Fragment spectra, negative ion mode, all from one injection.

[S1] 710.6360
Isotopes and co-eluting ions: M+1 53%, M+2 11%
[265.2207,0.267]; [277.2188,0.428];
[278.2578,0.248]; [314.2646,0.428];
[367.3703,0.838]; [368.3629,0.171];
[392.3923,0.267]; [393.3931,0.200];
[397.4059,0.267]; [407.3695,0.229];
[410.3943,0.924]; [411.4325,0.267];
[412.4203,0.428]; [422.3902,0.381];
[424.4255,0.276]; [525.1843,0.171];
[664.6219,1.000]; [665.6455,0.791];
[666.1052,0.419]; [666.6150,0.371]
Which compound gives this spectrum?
Composition C43H84NO6-; not identified further. A better scan would help confirm this. Elutes at 6.0 min. Collision energy 20.

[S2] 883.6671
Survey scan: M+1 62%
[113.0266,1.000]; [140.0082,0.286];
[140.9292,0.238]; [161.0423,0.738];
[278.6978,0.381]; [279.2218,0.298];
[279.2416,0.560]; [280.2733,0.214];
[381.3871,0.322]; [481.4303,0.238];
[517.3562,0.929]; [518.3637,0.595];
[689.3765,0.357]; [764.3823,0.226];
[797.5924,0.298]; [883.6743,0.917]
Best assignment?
Best ion formula, uncertain: C54H91O9-. A better scan would help confirm this. Some main peaks are unassigned, so the spectrum may be mixed. Elutes at 6.0 min. Collision energy 20.

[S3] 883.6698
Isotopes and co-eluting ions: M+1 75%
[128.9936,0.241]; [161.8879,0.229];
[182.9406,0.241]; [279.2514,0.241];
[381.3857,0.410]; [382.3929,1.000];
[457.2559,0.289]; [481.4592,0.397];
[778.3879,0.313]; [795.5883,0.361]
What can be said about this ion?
Best ion formula, uncertain: C54H91O9-. A better scan would help confirm this. Elutes at 6.0 min. Collision energy 20.

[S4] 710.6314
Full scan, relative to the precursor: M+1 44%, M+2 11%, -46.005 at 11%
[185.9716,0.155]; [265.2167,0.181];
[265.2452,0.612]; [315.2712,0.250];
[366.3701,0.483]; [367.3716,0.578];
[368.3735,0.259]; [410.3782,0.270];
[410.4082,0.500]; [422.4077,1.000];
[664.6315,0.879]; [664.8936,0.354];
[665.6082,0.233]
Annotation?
Composition C43H84NO6-; not identified further. Some main peaks are unassigned, so the spectrum may be mixed. Elutes at 6.0 min. Collision energy 20.

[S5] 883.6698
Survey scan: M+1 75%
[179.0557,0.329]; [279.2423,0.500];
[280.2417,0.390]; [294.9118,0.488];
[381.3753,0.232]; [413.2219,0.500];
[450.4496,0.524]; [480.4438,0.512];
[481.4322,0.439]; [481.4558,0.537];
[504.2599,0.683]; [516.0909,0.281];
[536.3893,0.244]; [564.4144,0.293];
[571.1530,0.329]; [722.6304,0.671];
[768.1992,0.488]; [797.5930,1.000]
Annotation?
Best ion formula, uncertain: C54H91O9-. A better scan would help confirm this. Elutes at 6.0 min. Collision energy 20.

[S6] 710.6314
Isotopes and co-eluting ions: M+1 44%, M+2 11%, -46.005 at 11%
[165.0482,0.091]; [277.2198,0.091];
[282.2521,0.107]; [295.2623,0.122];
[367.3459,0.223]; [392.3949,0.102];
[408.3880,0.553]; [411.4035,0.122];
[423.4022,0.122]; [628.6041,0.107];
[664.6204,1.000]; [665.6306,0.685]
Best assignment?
Composition C43H84NO6-; not identified further. A better scan would help confirm this. (p = 0.97). Elutes at 6.0 min. Collision energy 20.
Assigned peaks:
- 628.6041 C42H78NO2- loss of CH6O4
- 408.3880 C26H50NO2-
- 295.2623 C19H35O2-
- 277.2198 C18H29O2-

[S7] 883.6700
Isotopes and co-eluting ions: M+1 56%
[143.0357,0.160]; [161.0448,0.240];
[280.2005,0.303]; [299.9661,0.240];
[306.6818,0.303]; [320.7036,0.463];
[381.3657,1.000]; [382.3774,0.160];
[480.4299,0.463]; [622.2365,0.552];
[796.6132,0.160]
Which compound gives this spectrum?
Best ion formula, uncertain: C54H91O9-. A better scan would help confirm this. Some main peaks are unassigned, so the spectrum may be mixed. Elutes at 6.0 min. Collision energy 20.

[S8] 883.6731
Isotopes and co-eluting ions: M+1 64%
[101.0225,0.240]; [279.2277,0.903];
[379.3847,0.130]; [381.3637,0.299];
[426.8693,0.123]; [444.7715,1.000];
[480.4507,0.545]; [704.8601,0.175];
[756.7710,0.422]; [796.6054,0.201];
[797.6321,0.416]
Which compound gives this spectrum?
Best ion formula, uncertain: C54H91O9-. A better scan would help confirm this. Some main peaks are unassigned, so the spectrum may be mixed. Elutes at 6.0 min. Collision energy 20.

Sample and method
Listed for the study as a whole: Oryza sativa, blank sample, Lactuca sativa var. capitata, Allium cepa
Instrument: Waters Xevo G2 Q-Tof
Run details: organism: Benincasa hispida; cultivar: Hime tougan; growth med: soil (promix and vermiculite); tissue: leaf, stem
Study: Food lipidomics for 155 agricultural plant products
